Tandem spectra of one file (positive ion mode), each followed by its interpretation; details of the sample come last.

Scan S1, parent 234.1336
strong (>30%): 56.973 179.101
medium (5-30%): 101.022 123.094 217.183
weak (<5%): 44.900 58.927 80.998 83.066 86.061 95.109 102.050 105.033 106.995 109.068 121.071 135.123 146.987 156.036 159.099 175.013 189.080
Ion formula probably C10H20NO5+. Much of the strong signal is not assigned to this ion. It comes off at 4.1 min.

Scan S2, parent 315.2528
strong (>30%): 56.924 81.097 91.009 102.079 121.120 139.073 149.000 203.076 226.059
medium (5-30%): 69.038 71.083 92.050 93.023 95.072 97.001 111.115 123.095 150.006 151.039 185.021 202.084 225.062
Ion formula probably C18H35O4+. This scan alone may not settle the call. Much of the strong signal is not assigned to this ion. It comes off at 4.1 min.

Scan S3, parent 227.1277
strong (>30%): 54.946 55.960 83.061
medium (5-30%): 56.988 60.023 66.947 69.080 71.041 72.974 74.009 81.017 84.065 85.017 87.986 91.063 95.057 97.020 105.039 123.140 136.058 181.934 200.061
Composition C12H19O4+; not identified further. This scan alone may not settle the call. Much of the strong signal is not assigned to this ion. It comes off at 4.1 min.

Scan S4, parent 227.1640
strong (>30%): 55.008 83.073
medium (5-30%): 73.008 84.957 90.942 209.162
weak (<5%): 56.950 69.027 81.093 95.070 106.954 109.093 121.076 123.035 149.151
Composition C13H23O3+; not identified further. This scan alone may not settle the call. Much of the strong signal is not assigned to this ion. It comes off at 4.1 min.

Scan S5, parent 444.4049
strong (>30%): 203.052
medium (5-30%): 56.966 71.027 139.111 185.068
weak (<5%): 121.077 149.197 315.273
Composition C26H54NO4+; not identified further. This scan alone may not settle the call. Much of the strong signal is not assigned to this ion. It comes off at 4.0 min.

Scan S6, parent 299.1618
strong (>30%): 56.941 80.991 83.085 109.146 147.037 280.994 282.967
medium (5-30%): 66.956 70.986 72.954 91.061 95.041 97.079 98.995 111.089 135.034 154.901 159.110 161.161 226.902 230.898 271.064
Ion formula probably C17H24NaO3+. This ion alone may not settle the call. It comes off at 4.0 min.

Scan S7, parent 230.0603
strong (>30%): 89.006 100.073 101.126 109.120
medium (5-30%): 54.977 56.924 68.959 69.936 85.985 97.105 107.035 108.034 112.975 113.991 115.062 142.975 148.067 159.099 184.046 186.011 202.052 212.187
Unassigned. It comes off at 4.0 min.

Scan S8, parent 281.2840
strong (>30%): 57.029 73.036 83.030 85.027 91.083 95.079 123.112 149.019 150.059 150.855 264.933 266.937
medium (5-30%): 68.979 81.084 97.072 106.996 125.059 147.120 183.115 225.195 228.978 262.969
Unknown. It comes off at 4.0 min.

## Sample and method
Organism: Homo sapiens
Instrument: Orbitrap Eclipse
Study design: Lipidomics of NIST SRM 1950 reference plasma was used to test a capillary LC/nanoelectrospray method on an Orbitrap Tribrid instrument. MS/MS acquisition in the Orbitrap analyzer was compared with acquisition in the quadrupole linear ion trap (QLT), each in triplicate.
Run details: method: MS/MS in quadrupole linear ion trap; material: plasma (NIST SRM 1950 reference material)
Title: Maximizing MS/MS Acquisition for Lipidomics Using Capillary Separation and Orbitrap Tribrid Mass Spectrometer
